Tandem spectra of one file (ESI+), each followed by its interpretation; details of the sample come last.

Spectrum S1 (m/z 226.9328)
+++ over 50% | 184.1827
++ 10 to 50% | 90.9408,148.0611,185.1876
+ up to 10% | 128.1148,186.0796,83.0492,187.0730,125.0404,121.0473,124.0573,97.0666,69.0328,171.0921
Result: Reads as inorganic or metal-containing ion. A better scan would help confirm this. RT = 12.2 min

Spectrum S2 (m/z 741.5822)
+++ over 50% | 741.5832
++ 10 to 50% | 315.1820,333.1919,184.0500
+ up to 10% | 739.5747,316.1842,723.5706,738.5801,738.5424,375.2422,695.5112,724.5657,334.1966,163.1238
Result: Precursor loses H2O to 723.5706. Formula: undetermined. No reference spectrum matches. RT = 10.6 min

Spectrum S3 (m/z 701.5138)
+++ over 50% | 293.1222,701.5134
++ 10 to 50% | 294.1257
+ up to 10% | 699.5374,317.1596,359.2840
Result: Tentative formulas, best first: C38H73N2O7S+ (82% of fragment height). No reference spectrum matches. RT = 12.0 min

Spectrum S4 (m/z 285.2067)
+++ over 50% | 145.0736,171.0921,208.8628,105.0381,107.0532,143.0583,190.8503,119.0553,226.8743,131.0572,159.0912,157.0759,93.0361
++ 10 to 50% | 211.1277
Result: By mass alone: 171.0921 C11H11N2+, 157.0759 C10H9N2+. Formula: undetermined. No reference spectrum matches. RT = 12.5 min

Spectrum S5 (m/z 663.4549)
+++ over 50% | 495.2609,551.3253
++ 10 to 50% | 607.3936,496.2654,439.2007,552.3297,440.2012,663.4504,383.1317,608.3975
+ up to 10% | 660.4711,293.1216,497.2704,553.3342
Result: The ion is C42H64O4P+. A better scan would help confirm this. Much of the strong signal is not assigned to this ion. RT = 11.0 min

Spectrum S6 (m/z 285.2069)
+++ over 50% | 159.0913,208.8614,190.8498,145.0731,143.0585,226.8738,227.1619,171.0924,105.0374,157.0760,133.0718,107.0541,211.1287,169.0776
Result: By mass alone: 157.0760 C10H9N2+. Formula: undetermined. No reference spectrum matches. RT = 12.5 min

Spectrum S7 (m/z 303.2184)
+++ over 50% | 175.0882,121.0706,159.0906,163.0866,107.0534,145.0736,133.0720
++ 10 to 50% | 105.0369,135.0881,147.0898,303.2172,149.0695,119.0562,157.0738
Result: Formula: undetermined. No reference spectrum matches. RT = 12.4 min

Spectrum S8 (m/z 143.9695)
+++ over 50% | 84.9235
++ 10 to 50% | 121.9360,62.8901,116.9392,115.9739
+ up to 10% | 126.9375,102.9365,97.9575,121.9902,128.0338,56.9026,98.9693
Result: Reads as inorganic or metal-containing ion. RT = 12.3 min

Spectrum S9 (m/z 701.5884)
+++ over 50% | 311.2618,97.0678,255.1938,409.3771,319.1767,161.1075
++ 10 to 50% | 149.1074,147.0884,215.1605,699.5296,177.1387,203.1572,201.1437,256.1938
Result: By mass alone: 161.1075 C10H13N2+, 149.1074 C9H13N2+. Formula: undetermined. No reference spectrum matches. RT = 10.6 min

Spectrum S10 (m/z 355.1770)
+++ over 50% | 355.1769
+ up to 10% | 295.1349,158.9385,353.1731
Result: Tentative composition C19H23N4O3+. RT = 12.1 min

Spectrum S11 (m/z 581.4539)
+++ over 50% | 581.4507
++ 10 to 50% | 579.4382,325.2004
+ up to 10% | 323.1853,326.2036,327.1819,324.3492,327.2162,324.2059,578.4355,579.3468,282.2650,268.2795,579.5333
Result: Tentative formulas, best first: C33H61N2O6+ (41% of fragment height). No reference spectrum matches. RT = 10.6 min

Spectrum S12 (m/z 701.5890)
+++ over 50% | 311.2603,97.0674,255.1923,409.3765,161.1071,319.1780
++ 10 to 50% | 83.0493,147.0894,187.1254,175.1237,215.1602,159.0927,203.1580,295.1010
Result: By mass alone: 161.1071 C10H13N2+, 83.0493 C5H7O+. Formula: undetermined. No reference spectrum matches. RT = 10.6 min

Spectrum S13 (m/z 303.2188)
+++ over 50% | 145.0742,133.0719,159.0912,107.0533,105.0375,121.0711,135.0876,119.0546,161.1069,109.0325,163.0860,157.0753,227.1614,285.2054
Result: By mass alone: 161.1069 C10H13N2+. Formula: undetermined. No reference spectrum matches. RT = 12.4 min

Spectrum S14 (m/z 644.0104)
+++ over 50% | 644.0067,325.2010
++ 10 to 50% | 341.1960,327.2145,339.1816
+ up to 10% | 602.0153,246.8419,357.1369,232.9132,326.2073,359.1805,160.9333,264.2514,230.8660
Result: Reads as inorganic or metal-containing ion. A better scan would help confirm this. RT = 12.5 min

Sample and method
Organism or sample type: Sarcophyton trocheliophorum
Instrument: maXis
Extract: dichloromethane-methanol (1:1)
Method: C18 reverse phase, ESI positive, maXis
Latitude and longitude as deposited: 7.08 N, 134.26 E
Material: soft coral tissue, dried
Study: Sarcophyton coral samples from Palau
